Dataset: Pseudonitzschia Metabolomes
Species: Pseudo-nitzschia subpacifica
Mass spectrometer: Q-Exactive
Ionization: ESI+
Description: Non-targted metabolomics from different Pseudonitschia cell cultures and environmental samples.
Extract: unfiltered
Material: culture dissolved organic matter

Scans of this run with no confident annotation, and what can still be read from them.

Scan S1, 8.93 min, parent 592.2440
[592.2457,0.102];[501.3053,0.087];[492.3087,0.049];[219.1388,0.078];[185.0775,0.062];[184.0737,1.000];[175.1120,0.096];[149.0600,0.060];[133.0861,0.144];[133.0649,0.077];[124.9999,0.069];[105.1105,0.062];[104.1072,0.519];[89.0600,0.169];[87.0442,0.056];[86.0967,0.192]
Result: Low-mass fragments fit 133.0861 C6H13O3+, 104.1072 C5H14NO+, 89.0600 C4H9O2+, 87.0442 C4H7O2+, 86.0967 C5H12N+.

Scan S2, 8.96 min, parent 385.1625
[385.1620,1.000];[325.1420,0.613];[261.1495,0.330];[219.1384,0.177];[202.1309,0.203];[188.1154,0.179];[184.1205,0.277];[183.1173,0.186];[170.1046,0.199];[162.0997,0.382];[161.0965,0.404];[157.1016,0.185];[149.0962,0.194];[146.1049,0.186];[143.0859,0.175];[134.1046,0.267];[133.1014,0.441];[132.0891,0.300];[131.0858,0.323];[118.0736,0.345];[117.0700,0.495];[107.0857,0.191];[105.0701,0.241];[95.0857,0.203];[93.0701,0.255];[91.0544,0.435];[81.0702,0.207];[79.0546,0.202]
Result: Likely formula C20H26O6 ([M+Na]+, ion C20H26NaO6+). Estimated probability 0.71.
Peak assignments: 79.0546 = C6H7+ | 81.0702 = C6H9+ | 91.0544 = C7H7+ | 93.0701 = C7H9+ | 95.0857 = C7H11+ | 105.0701 = C8H9+ | 107.0857 = C8H11+ | 117.0700 = C9H9+ | 131.0858 = C10H11+ | 133.1014 = C10H13+ | 143.0859 = C11H11+ | 149.0962 = C10H13O+ | 157.1016 = C12H13+ | 161.0965 = C11H13O+ | 183.1173 = C14H15+ | 219.1384 = C14H19O2+ | 261.1495 = C16H21O3+ | 325.1420 = C18H22NaO4+ (loss of C2H4O2) | 385.1620 = precursor

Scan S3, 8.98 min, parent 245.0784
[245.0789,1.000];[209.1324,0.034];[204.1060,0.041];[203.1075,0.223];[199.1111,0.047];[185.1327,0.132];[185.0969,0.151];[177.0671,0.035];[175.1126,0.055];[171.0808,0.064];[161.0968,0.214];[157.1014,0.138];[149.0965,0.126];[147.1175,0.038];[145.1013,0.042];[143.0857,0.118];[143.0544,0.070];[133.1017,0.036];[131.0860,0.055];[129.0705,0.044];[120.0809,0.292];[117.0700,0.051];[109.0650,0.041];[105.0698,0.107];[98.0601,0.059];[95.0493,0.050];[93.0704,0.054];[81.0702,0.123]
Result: Low-mass fragments fit 149.0965 C10H13O+, 145.1013 C11H13+, 143.0857 C11H11+, 133.1017 C10H13+, 131.0860 C10H11+, 129.0705 C10H9+, 117.0700 C9H9+, 109.0650 C7H9O+, 105.0698 C8H9+, 98.0601 C5H8NO+, 95.0493 C6H7O+, 93.0704 C7H9+, 81.0702 C6H9+.

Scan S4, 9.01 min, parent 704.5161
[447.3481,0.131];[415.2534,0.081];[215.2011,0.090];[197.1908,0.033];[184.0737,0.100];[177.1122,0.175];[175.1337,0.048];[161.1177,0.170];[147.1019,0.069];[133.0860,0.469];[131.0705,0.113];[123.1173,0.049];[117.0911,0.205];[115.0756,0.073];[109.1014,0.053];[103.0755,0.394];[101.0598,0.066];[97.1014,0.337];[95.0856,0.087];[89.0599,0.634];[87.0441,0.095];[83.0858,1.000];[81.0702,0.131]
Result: Tentatively CCCCCCCCCCOCCOCCOCCOCCOCCOCCOCCOCCOCCOCCOCCOCCO or a related isomer (C34H70O13, [M+NH4]+). Likely class: Organooxygen compounds. Estimated probability 0.51.
Peak assignments: 81.0702 = C6H9+ | 83.0858 = C6H11+ | 87.0441 = C4H7O2+ | 89.0599 = C4H9O2+ | 95.0856 = C7H11+ | 97.1014 = C7H13+ | 101.0598 = C5H9O2+ | 103.0755 = C5H11O2+ | 109.1014 = C8H13+ | 115.0756 = C6H11O2+ | 117.0911 = C6H13O2+ | 123.1173 = C9H15+ | 131.0705 = C6H11O3+ | 133.0860 = C6H13O3+ | 147.1019 = C7H15O3+ | 161.1177 = C8H17O3+ | 175.1337 = C9H19O3+ | 177.1122 = C8H17O4+ | 184.0737 = C9H12O4+• | 215.2011 = C13H27O2+ | 415.2534 = C18H39O10+

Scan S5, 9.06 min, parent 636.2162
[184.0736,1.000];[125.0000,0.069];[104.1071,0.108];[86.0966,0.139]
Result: Low-mass fragments fit 104.1071 C5H14NO+, 86.0966 C5H12N+.

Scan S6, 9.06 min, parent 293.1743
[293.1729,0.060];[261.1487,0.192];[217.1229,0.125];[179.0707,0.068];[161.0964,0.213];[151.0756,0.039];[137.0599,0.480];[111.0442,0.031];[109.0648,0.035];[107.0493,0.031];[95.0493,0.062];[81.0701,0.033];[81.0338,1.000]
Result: Tentative composition C17H25O4+. Estimated probability 0.63.
Peak assignments: 81.0338 = C5H5O+ | 95.0493 = C6H7O+ | 137.0599 = C8H9O2+ | 161.0964 = C11H13O+ | 179.0707 = C10H11O3+ | 217.1229 = C14H17O2+ (loss of C3H8O2) | 261.1487 = C16H21O3+ (loss of CH4O) | 293.1729 = precursor

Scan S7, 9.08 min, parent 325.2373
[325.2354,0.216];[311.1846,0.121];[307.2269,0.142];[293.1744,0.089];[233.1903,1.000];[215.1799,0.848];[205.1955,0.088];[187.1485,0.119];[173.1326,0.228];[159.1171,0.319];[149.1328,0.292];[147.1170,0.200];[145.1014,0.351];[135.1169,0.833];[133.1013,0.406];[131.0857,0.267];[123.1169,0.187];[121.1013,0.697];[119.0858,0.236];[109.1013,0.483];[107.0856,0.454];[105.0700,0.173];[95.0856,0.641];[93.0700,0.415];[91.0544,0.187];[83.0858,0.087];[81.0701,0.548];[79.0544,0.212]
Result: Likely the lipid MG 16:3 (C19H32O4, [M+H]+). Estimated probability 0.87.
Peak assignments: 79.0544 = C6H7+ | 81.0701 = C6H9+ | 83.0858 = C6H11+ | 91.0544 = C7H7+ | 93.0700 = C7H9+ | 95.0856 = C7H11+ | 105.0700 = C8H9+ | 107.0856 = C8H11+ | 109.1013 = C8H13+ | 119.0858 = C9H11+ | 121.1013 = C9H13+ | 123.1169 = C9H15+ | 131.0857 = C10H11+ | 133.1013 = C10H13+ | 135.1169 = C10H15+ | 145.1014 = C11H13+ | 147.1170 = C11H15+ | 149.1328 = C11H17+ | 159.1171 = C12H15+ | 173.1326 = C13H17+ | 205.1955 = C15H25+ | 215.1799 = C16H23+ | 233.1903 = C16H25O+ (loss of C3H8O3) | 307.2269 = C19H31O3+ (loss of H2O) | 325.2354 = precursor

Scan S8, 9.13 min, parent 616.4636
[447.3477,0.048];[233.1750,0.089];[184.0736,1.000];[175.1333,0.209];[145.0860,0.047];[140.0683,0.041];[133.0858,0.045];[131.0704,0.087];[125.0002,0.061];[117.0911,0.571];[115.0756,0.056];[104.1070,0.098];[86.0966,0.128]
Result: Low-mass fragments fit 131.0704 C6H11O3+, 117.0911 C6H13O2+, 115.0756 C6H11O2+, 104.1070 C5H14NO+, 86.0966 C5H12N+.

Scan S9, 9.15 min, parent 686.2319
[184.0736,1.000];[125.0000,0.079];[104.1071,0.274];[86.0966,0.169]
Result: Low-mass fragments fit 104.1071 C5H14NO+, 86.0966 C5H12N+.

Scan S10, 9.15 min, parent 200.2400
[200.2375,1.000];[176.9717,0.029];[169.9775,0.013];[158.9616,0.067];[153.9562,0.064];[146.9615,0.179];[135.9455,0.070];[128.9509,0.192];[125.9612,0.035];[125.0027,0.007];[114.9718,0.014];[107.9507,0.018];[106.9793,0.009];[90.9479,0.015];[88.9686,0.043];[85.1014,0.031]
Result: Reads as inorganic or metal-containing ion. Estimated probability 0.80.

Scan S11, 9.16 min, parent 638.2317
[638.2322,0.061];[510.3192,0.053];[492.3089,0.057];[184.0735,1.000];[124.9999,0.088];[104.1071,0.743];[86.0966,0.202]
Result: Low-mass fragments fit 104.1071 C5H14NO+, 86.0966 C5H12N+.

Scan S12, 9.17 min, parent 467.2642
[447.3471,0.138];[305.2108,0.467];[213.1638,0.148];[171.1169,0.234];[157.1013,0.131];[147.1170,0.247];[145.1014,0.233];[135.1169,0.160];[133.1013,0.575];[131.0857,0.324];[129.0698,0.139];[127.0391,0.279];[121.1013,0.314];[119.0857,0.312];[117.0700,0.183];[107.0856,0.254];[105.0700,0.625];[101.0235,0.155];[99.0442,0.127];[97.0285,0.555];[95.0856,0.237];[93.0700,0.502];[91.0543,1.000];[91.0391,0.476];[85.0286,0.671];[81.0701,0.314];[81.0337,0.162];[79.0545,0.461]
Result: Likely the lipid MGMG 16:4 (C25H40O9, [M+H-H2O]+). Estimated probability 0.78.
Peak assignments: 79.0545 = C6H7+ | 81.0337 = C5H5O+ | 81.0701 = C6H9+ | 85.0286 = C4H5O2+ | 91.0391 = C3H7O3+ | 91.0543 = C7H7+ | 93.0700 = C7H9+ | 95.0856 = C7H11+ | 97.0285 = C5H5O2+ | 99.0442 = C5H7O2+ | 101.0235 = C4H5O3+ | 105.0700 = C8H9+ | 107.0856 = C8H11+ | 117.0700 = C9H9+ | 119.0857 = C9H11+ | 121.1013 = C9H13+ | 127.0391 = C6H7O3+ | 129.0698 = C10H9+ | 131.0857 = C10H11+ | 133.1013 = C10H13+ | 135.1169 = C10H15+ | 145.1014 = C11H13+ | 147.1170 = C11H15+ | 157.1013 = C12H13+ | 171.1169 = C13H15+ | 213.1638 = C16H21+ | 305.2108 = C19H29O3+

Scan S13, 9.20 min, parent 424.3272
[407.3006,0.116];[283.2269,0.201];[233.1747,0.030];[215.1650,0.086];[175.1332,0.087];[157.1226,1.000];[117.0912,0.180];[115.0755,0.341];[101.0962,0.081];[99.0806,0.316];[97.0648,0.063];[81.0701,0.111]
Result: Tentatively C=CCOCC(C)OCC(C)OCC(C)OCC(C)OCC(C)OCC(C)O (C21H42O7, [M+NH4]+). Likely class: Organooxygen compounds. Estimated probability 0.62.
Chance of each structure for C21H42O7 [M+NH4]+: C=CCOCC(C)OCC(C)OCC(C)OCC(C)OCC(C)OCC(C)O: 62% | something else: 38%
Peak assignments: 81.0701 = C6H9+ | 97.0648 = C6H9O+ | 99.0806 = C6H11O+ | 101.0962 = C6H13O+ | 115.0755 = C6H11O2+ | 117.0912 = C6H13O2+ | 157.1226 = C9H17O2+ | 175.1332 = C9H19O3+ | 215.1650 = C12H23O3+ | 407.3006 = C21H43O7+ (loss of NH3)

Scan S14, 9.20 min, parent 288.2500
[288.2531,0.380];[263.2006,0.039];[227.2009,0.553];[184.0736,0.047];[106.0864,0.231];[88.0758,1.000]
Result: Low-mass fragments fit 88.0758 C4H10NO+.

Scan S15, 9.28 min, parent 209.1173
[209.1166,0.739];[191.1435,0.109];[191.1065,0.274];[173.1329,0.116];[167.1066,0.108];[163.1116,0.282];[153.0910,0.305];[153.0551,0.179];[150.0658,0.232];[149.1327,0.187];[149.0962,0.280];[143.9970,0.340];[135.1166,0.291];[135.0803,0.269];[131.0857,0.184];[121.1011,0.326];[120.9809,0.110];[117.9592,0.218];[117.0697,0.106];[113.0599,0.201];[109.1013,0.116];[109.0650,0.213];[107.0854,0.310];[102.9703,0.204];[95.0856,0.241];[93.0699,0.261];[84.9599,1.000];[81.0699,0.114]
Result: Composition C12H17O3+; not identified further. Estimated probability 0.98.
Peak assignments: 81.0699 = C6H9+ | 93.0699 = C7H9+ | 95.0856 = C7H11+ | 107.0854 = C8H11+ | 109.0650 = C7H9O+ | 109.1013 = C8H13+ | 113.0599 = C6H9O2+ (loss of C6H8O) | 117.0697 = C9H9+ (loss of C3H8O3) | 121.1011 = C9H13+ (loss of C3H4O3) | 131.0857 = C10H11+ (loss of C2H6O3) | 135.0803 = C9H11O+ (loss of C3H6O2) | 135.1166 = C10H15+ (loss of C2H2O3) | 149.0962 = C10H13O+ (loss of C2H4O2) | 153.0551 = C8H9O3+ (loss of C4H8) | 153.0910 = C9H13O2+ (loss of C3H4O) | 163.1116 = C11H15O+ (loss of CH2O2) | 167.1066 = C10H15O2+ (loss of C2H2O) | 191.1065 = C12H15O2+ (loss of H2O) | 209.1166 = precursor

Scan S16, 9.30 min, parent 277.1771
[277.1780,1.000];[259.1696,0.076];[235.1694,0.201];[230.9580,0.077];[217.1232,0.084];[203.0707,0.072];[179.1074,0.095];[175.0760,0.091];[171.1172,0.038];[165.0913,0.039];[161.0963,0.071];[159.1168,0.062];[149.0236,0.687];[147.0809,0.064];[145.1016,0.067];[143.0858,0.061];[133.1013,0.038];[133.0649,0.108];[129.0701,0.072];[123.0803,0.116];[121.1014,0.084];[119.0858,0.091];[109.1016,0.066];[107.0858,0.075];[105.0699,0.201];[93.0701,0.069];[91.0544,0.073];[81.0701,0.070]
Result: Tentative composition C15H26NaO3+. This scan alone may not settle the call. Estimated probability 0.73.
Peak assignments: 81.0701 = C6H9+ | 91.0544 = C7H7+ | 93.0701 = C7H9+ | 105.0699 = C8H9+ | 107.0858 = C8H11+ | 109.1016 = C8H13+ | 119.0858 = C9H11+ | 121.1014 = C9H13+ | 123.0803 = C8H11O+ | 129.0701 = C10H9+ | 133.0649 = C9H9O+ | 133.1013 = C10H13+ | 143.0858 = C11H11+ | 145.1016 = C11H13+ | 147.0809 = C10H11O+ | 159.1168 = C12H15+ | 165.0913 = C10H13O2+ | 171.1172 = C13H15+ | 179.1074 = C11H15O2+ (loss of C4H11NaO) | 235.1694 = C15H23O2+ (loss of H3NaO) | 277.1780 = precursor

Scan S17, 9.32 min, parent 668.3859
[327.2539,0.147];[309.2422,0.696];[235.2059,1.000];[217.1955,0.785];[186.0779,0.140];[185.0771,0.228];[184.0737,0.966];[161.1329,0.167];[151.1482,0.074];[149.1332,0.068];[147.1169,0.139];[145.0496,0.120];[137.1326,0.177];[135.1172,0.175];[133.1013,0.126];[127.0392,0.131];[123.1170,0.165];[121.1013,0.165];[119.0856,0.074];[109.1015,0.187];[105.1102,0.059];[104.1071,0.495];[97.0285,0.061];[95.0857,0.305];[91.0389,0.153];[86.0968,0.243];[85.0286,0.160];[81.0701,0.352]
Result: Low-mass fragments fit 161.1329 C12H17+, 151.1482 C11H19+, 149.1332 C11H17+, 147.1169 C11H15+, 145.0496 C6H9O4+, 137.1326 C10H17+, 135.1172 C10H15+, 133.1013 C10H13+, 127.0392 C6H7O3+, 123.1170 C9H15+, 121.1013 C9H13+, 119.0856 C9H11+, 109.1015 C8H13+, 104.1071 C5H14NO+, 97.0285 C5H5O2+, 95.0857 C7H11+, 91.0389 C3H7O3+, 86.0968 C5H12N+, 85.0286 C4H5O2+, 81.0701 C6H9+.

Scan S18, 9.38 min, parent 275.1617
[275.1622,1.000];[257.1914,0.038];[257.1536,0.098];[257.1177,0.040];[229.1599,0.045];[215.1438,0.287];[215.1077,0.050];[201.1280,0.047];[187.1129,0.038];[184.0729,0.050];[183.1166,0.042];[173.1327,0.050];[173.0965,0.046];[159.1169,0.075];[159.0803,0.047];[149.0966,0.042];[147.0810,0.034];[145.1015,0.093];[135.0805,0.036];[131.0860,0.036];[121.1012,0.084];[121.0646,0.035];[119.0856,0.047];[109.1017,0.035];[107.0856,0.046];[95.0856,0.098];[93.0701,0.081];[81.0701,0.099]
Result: Likely formula C15H24O3 ([M+Na]+, ion C15H24NaO3+). Estimated probability 0.79.
Peak assignments: 81.0701 = C6H9+ | 93.0701 = C7H9+ | 95.0856 = C7H11+ | 107.0856 = C8H11+ | 109.1017 = C8H13+ | 119.0856 = C9H11+ | 121.0646 = C8H9O+ | 121.1012 = C9H13+ | 131.0860 = C10H11+ | 135.0805 = C9H11O+ | 145.1015 = C11H13+ | 147.0810 = C10H11O+ | 149.0966 = C10H13O+ | 159.1169 = C12H15+ | 173.0965 = C12H13O+ | 173.1327 = C13H17+ | 183.1166 = C14H15+ (loss of CH9NaO3) | 187.1129 = C13H15O+ (loss of C2H9NaO2) | 201.1280 = C14H17O+ (loss of CH7NaO2) | 215.1438 = C15H19O+ (loss of H5NaO2) | 275.1622 = precursor

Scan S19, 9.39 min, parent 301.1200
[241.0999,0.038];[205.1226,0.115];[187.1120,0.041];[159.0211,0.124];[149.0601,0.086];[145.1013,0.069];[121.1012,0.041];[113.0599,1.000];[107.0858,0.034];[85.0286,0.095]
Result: Tentative composition C16H22KO3+. This ion alone may not settle the call. Estimated probability 0.56.
Peak assignments: 85.0286 = C4H5O2+ | 113.0599 = C6H9O2+ | 121.1012 = C9H13+ | 145.1013 = C11H13+ | 149.0601 = C9H9O2+ | 159.0211 = C8H8KO+ | 187.1120 = C13H15O+ | 205.1226 = C13H17O2+ (loss of C3H5KO)
